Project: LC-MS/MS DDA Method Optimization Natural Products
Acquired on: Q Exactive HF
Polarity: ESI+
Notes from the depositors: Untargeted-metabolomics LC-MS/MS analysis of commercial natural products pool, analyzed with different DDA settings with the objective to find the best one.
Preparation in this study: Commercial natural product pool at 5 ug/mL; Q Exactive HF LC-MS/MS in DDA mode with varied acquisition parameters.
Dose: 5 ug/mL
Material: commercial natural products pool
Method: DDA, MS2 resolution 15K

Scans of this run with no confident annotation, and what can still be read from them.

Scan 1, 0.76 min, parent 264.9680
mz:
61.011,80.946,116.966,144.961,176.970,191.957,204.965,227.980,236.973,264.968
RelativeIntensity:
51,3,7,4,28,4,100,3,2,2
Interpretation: Likely inorganic or metal-containing ion.

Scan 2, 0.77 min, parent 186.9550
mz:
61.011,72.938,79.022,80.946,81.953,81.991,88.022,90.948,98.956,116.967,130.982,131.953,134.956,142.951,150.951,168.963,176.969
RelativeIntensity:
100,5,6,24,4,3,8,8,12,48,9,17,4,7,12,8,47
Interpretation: Likely inorganic or metal-containing ion.

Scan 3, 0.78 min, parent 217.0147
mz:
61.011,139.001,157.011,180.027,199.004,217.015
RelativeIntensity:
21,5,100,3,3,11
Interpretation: Ion formula probably C6H10NaO5S+. This spectrum alone may not be enough to confirm it.
Peak formulas, by exact mass: 61.011 = C2H5S+; 139.001 = C4H4NaO4+ (loss of C2H6OS); 157.011 = C4H6NaO5+ (loss of C2H4S); 217.015 = C6H10NaO5S+ (precursor)

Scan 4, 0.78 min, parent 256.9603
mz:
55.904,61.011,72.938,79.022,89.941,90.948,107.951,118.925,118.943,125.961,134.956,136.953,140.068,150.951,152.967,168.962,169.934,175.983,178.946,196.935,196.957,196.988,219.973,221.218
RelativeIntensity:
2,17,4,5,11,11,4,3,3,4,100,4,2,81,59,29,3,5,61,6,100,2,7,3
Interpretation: Likely inorganic or metal-containing ion.

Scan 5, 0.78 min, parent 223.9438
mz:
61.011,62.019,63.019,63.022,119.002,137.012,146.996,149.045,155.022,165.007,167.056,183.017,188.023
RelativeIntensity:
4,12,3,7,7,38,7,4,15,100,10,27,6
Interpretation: Likely inorganic or metal-containing ion. A better scan would help confirm this.

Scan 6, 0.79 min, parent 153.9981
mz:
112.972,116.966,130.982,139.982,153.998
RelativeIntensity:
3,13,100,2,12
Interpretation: Likely inorganic or metal-containing ion.

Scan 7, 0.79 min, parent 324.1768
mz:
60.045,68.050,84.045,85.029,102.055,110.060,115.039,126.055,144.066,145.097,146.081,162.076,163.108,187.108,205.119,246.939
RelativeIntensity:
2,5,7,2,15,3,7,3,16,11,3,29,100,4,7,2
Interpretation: Ion C12H26N3O7+, likely [M+H]+ of C12H25N3O7; structure open.
Ranked candidates for C12H25N3O7 [M+H]+: 0.27 4-O-(6-Amino-6-deoxy-glucopyranosyl)-2-deoxy-streptamine, NCC1OC(OC2C(N)CC(N)C(O)C2O)C(O)C(O)C1O; 0.21 Paromamine, NC1CC(N)C(OC2OC(CO)C(O)C(O)C2N)C(O)C1O; 0.10 Tobramycin, fragment AB or degraded, NC1CC(N)C(OC2OC(CO)C(O)C(N)C2O)C(O)C1O; 0.42 something else
Peak formulas, by exact mass: 68.050 = C4H6N+; 84.045 = C4H6NO+; 102.055 = C4H8NO2+; 115.039 = C5H7O3+; 144.066 = C6H10NO3+; 145.097 = C6H13N2O2+; 162.076 = C6H12NO4+; 163.108 = C6H15N2O3+; 187.108 = C8H15N2O3+; 205.119 = C8H17N2O4+

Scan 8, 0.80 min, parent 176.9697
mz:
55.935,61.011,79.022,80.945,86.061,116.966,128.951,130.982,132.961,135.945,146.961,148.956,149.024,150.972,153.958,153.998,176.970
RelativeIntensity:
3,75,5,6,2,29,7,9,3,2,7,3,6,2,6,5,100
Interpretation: Likely inorganic or metal-containing ion.
